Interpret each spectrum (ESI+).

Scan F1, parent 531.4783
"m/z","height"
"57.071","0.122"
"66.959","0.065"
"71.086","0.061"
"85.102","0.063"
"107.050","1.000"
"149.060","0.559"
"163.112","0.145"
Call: Likely Irganox 1076, CCCCCCCCCCCCCCCCCCOC(=O)CCc1cc(C(C)(C)C)c(O)c(C(C)(C)C)c1 or a close isomer (C35H62O3, [M+H]+). Likely class: Fatty Acyls. (p = 0.77). RT 2019 s.
Ranked candidates for C35H62O3 [M+H]+: Irganox 1076, CCCCCCCCCCCCCCCCCCOC(=O)CCc1cc(C(C)(C)C)c(O)c(C(C)(C)C)c1: 0.77 | octadecyl 3-[3,5-di(butan-2-yl)-4-hydroxyphenyl]propanoate, CCCCCCCCCCCCCCCCCCOC(=O)CCc1cc(C(C)CC)c(O)c(C(C)CC)c1: 0.04 | not listed: 0.19
Peak formulas, by exact mass: 57.071 = C4H9+ | 71.086 = C5H11+ | 85.102 = C6H13+ | 107.050 = C7H7O+ | 149.060 = C9H9O2+ | 163.112 = C11H15O+

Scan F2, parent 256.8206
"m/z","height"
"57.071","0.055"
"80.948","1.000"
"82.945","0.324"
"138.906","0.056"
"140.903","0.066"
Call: Reads as inorganic or metal-containing ion. (p = 0.80). RT 2022 s.

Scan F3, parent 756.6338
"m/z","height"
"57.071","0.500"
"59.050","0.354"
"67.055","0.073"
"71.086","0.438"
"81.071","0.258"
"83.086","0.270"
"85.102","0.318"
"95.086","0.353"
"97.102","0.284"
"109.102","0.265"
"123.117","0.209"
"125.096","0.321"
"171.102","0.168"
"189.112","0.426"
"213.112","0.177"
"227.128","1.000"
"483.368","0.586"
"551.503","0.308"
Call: Likely formula C44H82O8 ([M+NH4]+, ion C44H86NO8+). (p = 0.97). RT 2025 s.
Ranked candidates for C44H82O8 [M+NH4]+: CCCCCCCCCCCCCCCC(=O)OCC(COC(=O)CCCCCCCCCCCCCCC)OC(=O)CC(C)CCC(C)C(=O)O: 0.05 | not listed: 0.95
Peak formulas, by exact mass: 57.071 = C4H9+ | 59.050 = C3H7O+ | 67.055 = C5H7+ | 71.086 = C5H11+ | 81.071 = C6H9+ | 83.086 = C6H11+ | 85.102 = C6H13+ | 95.086 = C7H11+ | 97.102 = C7H13+ | 109.102 = C8H13+ | 123.117 = C9H15+ | 125.096 = C8H13O+ | 171.102 = C9H15O3+ | 189.112 = C9H17O4+ | 213.112 = C11H17O4+ | 227.128 = C12H19O4+

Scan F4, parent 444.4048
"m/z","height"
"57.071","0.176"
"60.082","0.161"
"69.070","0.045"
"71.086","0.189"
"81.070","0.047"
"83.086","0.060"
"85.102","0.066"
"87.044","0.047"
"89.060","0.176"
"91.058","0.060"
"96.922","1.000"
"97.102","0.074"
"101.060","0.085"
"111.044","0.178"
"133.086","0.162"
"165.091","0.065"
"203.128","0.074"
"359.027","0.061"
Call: Best ion formula, uncertain: C26H54NO4+. This spectrum alone may not be enough to confirm it. (p = 0.60). RT 2025 s.
Ranked candidates for C26H50O4 [M+NH4]+: Dioctyl sebacate, CCCCCCCCOC(=O)CCCCCCCCC(=O)OCCCCCCCC: 0.13 | bis (2ethylhexyl) sebacate, CCCCC(CC)COC(=O)CCCCCCCCC(=O)OCC(CC)CCCC: 0.06 | bis(6-methylheptyl) decanedioate, CC(C)CCCCCOC(=O)CCCCCCCCC(=O)OCCCCCC(C)C: 0.04 | not listed: 0.77
Peak formulas, by exact mass: 57.071 = C4H9+ | 69.070 = C5H9+ | 71.086 = C5H11+ | 81.070 = C6H9+ | 83.086 = C6H11+ | 85.102 = C6H13+ | 87.044 = C4H7O2+ | 97.102 = C7H13+ | 101.060 = C5H9O2+ | 111.044 = C6H7O2+ | 165.091 = C10H13O2+ | 203.128 = C10H19O4+

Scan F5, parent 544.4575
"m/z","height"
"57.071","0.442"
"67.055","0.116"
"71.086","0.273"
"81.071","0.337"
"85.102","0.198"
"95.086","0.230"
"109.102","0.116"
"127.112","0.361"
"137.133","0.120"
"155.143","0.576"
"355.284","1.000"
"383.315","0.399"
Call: The ion is C31H62NO6+. (p = 1.00). RT 2028 s.
Peak formulas, by exact mass: 57.071 = C4H9+ | 67.055 = C5H7+ | 71.086 = C5H11+ | 81.071 = C6H9+ | 85.102 = C6H13+ | 95.086 = C7H11+ | 109.102 = C8H13+ | 127.112 = C8H15O+ | 137.133 = C10H17+ | 155.143 = C10H19O+

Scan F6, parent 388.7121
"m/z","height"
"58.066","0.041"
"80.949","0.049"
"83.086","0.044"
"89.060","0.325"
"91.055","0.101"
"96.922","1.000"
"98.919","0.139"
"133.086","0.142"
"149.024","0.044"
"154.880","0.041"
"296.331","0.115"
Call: Small ions: 133.086 C6H13O3+, 91.055 C7H7+, 89.060 C4H9O2+. Often a marker: 89.060 (polyethylene glycol unit); isomers are possible. RT 2029 s.

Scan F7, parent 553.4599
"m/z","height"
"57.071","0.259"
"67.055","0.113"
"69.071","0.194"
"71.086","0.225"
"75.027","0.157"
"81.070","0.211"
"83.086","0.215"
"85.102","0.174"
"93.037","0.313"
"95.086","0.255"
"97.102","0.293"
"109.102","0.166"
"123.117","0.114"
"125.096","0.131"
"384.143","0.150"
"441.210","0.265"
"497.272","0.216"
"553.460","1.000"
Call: The ion is C35H62NaO3+. Likely class: Fatty Acyls. Another ion of the same compound would help confirm this. (p = 0.97). RT 2032 s.
Peak formulas, by exact mass: 57.071 = C4H9+ | 67.055 = C5H7+ | 69.071 = C5H9+ | 71.086 = C5H11+ | 81.070 = C6H9+ | 83.086 = C6H11+ | 85.102 = C6H13+ | 95.086 = C7H11+ | 97.102 = C7H13+ | 109.102 = C8H13+ | 123.117 = C9H15+ | 125.096 = C8H13O+ | 553.460 = C35H62NaO3+ precursor

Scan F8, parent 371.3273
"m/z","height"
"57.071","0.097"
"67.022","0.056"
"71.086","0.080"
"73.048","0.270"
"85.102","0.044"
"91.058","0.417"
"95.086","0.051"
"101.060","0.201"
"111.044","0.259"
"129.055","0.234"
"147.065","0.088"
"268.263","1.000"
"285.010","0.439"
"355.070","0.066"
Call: Best ion formula, uncertain: C21H43N2O3+. RT 2035 s.

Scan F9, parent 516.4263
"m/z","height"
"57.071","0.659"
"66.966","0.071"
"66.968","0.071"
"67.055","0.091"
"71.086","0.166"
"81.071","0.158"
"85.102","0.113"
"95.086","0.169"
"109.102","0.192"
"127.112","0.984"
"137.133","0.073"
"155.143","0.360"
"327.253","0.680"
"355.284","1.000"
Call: The ion is C29H58NO6+. (p = 1.00). RT 2038 s.
Peak formulas, by exact mass: 57.071 = C4H9+ | 67.055 = C5H7+ | 71.086 = C5H11+ | 81.071 = C6H9+ | 85.102 = C6H13+ | 95.086 = C7H11+ | 109.102 = C8H13+ | 127.112 = C8H15O+ | 137.133 = C10H17+ | 155.143 = C10H19O+

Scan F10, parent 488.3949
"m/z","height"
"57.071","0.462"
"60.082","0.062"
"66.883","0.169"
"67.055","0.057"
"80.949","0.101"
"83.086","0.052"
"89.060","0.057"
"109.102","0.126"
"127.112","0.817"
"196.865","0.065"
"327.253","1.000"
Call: Best ion formula, uncertain: C27H54NO6+. RT 2038 s.
Peak formulas, by exact mass: 57.071 = C4H9+ | 67.055 = C5H7+ | 83.086 = C6H11+ | 109.102 = C8H13+ | 127.112 = C8H15O+

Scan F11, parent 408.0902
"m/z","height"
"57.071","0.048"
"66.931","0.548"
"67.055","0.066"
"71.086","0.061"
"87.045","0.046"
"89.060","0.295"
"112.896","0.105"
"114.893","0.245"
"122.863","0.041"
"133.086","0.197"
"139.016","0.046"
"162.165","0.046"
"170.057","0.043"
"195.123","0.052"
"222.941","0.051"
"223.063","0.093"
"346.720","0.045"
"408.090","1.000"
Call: Small ions: 170.057 C6H8N3O3+, 133.086 C6H13O3+, 89.060 C4H9O2+, 87.045 C4H7O2+, 71.086 C5H11+, 57.071 C4H9+. Often a marker: 133.086 (polyethylene glycol unit), 89.060 (polyethylene glycol unit); isomers are possible. RT 2039 s.

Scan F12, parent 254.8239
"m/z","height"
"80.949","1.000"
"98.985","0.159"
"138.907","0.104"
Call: Reads as salt cluster ion (Cl4Na5+). (p = 0.96). RT 2042 s.

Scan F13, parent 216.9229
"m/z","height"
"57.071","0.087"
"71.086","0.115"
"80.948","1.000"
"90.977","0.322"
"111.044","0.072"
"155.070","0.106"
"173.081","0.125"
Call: Reads as salt cluster ion (C2H2O4ClNa4+). (p = 0.97). RT 2042 s.

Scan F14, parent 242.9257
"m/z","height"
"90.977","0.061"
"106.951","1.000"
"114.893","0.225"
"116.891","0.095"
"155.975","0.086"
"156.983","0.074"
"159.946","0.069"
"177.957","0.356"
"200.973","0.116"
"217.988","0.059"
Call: Reads as inorganic or metal-containing ion. (p = 0.80). RT 2045 s.

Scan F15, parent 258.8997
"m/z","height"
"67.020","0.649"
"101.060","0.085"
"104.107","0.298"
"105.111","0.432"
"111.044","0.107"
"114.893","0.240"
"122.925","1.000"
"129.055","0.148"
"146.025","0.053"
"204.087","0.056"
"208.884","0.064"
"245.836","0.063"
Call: Unknown. RT 2048 s.

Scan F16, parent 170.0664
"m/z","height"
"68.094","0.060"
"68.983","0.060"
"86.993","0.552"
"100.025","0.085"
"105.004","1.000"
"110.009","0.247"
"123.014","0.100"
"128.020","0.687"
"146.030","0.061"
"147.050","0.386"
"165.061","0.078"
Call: Reads as magnesium adduct ion (MgC6H12NO3+). (p = 0.86). RT 2052 s.

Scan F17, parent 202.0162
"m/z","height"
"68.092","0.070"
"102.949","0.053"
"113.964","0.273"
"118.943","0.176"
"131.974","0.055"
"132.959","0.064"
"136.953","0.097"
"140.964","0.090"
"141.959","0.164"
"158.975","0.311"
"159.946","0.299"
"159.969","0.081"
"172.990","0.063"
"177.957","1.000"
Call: Reads as inorganic or metal-containing ion. (p = 0.65). RT 2052 s.

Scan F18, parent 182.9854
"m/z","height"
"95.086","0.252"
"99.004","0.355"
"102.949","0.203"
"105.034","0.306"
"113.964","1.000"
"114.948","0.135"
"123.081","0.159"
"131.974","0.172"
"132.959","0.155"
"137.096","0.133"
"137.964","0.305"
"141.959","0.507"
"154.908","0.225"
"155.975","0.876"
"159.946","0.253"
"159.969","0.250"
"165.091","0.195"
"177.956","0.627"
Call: Reads as inorganic or metal-containing ion. (p = 0.80). RT 2063 s.

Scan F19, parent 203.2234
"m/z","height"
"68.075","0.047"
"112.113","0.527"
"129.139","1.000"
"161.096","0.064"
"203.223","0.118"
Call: Best ion formula, uncertain: C10H27N4+. This spectrum alone may not be enough to confirm it. (p = 0.77). RT 2077 s.
Ranked candidates for C10H26N4 [M+H]+: Spermine, NCCCNCCCCNCCCN: 0.57 | not listed: 0.43
Peak formulas, by exact mass: 129.139 = C7H17N2+ | 203.223 = C10H27N4+ precursor

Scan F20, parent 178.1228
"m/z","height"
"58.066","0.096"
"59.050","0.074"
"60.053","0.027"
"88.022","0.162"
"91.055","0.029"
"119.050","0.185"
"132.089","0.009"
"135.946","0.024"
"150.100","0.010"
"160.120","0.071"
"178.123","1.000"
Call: Neutral losses: C3H9N to 119.050. Small ions: 91.055 C7H7+. Often a marker: 91.055 (benzyl or tropylium); isomers are possible. RT 2090 s.

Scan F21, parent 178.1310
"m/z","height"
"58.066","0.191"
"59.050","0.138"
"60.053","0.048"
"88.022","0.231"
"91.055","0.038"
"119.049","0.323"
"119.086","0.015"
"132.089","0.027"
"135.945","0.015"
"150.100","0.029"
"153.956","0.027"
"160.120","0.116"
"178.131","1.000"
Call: The ion is C12H17O+. What was isolated is the M+1 isotope of that ion. RT 2096 s.

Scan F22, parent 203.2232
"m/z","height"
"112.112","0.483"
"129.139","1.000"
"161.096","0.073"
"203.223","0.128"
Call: Likely formula C10H26N4 ([M+H]+, ion C10H27N4+). (p = 0.98). RT 2141 s.
Ranked candidates for C10H26N4 [M+H]+: Spermine, NCCCNCCCCNCCCN: 0.30 | not listed: 0.70
Peak formulas, by exact mass: 129.139 = C7H17N2+ | 203.223 = C10H27N4+ precursor

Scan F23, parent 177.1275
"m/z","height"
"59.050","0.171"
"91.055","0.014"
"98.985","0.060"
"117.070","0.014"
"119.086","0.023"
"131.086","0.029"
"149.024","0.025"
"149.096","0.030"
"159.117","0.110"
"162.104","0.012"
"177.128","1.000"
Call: Likely formula C12H16O ([M+H]+, ion C12H17O+). (p = 0.82). RT 2148 s.
Peak formulas, by exact mass: 59.050 = C3H7O+ | 91.055 = C7H7+ | 117.070 = C9H9+ | 119.086 = C9H11+ | 131.086 = C10H11+ | 149.096 = C10H13O+ | 159.117 = C12H15+ | 177.128 = C12H17O+ precursor

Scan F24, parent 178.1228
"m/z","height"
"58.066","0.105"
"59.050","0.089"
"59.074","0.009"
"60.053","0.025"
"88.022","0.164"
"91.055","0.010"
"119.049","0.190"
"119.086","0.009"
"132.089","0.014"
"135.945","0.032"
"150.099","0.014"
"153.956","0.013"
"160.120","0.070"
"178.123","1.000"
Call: Neutral losses: C3H9N to 119.049. Small ions: 91.055 C7H7+. RT 2148 s.

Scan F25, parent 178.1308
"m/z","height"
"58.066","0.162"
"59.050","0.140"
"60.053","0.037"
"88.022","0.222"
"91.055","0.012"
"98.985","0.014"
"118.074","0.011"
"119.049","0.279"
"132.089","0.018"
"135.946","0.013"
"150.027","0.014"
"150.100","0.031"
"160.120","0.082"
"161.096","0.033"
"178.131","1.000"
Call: The ion is C12H17O+. What was isolated is the M+1 isotope of that ion. RT 2150 s.

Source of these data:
Organism listed for the study: Bathymodiolus antarcticus|1684310
Acquired on: Q Exactive
Preparation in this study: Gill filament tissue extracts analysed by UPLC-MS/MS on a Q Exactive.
Sample: material: gill filament
Study: MetaboLights MTBLS746 - GNPS Spatial metabolomics of in situ, host-microbe interactions (UPLC-MS/MS assay)
Accession: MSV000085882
